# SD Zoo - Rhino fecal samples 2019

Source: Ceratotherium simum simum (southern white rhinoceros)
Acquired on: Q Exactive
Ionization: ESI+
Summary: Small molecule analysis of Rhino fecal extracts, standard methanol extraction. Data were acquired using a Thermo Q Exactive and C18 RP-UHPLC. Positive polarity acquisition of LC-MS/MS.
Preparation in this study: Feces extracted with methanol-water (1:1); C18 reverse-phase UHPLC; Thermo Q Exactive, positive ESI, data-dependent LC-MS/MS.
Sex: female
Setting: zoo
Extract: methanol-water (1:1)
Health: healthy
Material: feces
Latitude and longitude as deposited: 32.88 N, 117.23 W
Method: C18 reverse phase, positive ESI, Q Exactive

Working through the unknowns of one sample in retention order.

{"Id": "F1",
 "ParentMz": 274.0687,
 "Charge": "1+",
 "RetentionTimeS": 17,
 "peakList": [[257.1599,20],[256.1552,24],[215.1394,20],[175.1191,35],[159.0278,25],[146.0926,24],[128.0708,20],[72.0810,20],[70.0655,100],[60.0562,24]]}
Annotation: Small ions: 146.0926 C5H12N3O2+, 128.0708 C6H10NO2+, 72.0810 C4H10N+, 70.0655 C4H8N+.

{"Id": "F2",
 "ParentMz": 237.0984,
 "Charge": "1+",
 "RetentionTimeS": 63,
 "peakList": [[237.0977,16,"precursor"],[153.0405,20,"C5H5N4O2+ (C5H8O lost)"],[137.0460,100,"C5H5N4O+ (C5H8O2 lost)"],[130.9884,7],[105.0699,9,"C8H9+ (C2H4N4O3 lost)"],[50.9661,6]]}
Annotation: [M+H]+ of C10H12N4O3; best candidate, uncertain: Didanosine, O=c1nc[nH]c2c1ncn2C1CCC(CO)O1.
Chance of each structure for C10H12N4O3 [M+H]+: Didanosine, O=c1nc[nH]c2c1ncn2C1CCC(CO)O1, p=60%; not listed, p=40%

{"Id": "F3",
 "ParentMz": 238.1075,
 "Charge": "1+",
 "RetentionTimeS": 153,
 "peakList": [[172.1993,9],[164.0706,100,"C9H10NO2+ (C3H6O2 lost)"],[73.0608,7]]}
Annotation: C12H16NO4+; most likely C12H15NO4 as [M+H]+. No structure assigned.

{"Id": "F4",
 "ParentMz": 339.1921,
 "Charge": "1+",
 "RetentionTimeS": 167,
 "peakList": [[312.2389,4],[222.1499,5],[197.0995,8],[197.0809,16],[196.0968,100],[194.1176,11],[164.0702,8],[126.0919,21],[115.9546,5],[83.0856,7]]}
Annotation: Small ions: 126.0919 C7H12NO+, 83.0856 C6H11+. Ranked ion formulas (unconfirmed): C17H27N2O5+ 0.43.

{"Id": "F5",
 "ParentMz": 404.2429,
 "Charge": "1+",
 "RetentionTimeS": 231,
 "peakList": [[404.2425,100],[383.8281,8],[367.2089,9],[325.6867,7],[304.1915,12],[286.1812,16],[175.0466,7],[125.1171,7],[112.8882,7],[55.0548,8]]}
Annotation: Best ion formula, uncertain: C23H34NO5+.

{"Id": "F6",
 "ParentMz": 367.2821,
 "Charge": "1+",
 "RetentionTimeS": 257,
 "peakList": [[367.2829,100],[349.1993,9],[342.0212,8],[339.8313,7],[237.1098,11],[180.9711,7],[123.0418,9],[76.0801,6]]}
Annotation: Best ion formula, uncertain: C20H40NaO4+. This scan alone may not settle the call.

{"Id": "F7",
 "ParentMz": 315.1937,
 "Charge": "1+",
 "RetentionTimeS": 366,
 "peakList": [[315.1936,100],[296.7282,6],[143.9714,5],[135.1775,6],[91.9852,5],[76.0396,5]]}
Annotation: Best ion formula, uncertain: C18H28NaO3+. Another ion of the same compound would help confirm this.

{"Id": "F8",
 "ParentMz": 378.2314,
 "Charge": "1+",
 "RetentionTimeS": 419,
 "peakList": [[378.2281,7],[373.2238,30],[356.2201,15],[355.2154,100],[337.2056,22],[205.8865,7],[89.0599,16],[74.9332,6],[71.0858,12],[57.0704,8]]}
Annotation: Small ions: 89.0599 C4H9O2+, 71.0858 C5H11+, 57.0704 C4H9+.

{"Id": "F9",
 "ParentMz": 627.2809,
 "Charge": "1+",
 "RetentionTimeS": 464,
 "peakList": [[627.2816,100,"precursor"],[567.2582,26],[540.2733,66],[523.2660,15],[505.2585,18],[496.2827,14,"C31H36N4O2+•"],[495.2782,23,"C33H37NO3+•"],[468.2514,19],[467.2439,26],[453.2270,27,"C27H33O6+ (C8H6N4O lost)"]]}
Annotation: Best ion formula, uncertain: C35H39N4O7+.
Chance of each structure for C35H38N4O7 [M+H]+: CCC1c2cc3[nH]c4c(c3C)C(=O)C(O)(C(=O)OC)c4c3nc(cc4[nH]c(cc(n2)C1C)c(C(C)=O)c4C)C(C)C3CCC(=O)O, p=11%; not listed, p=89%
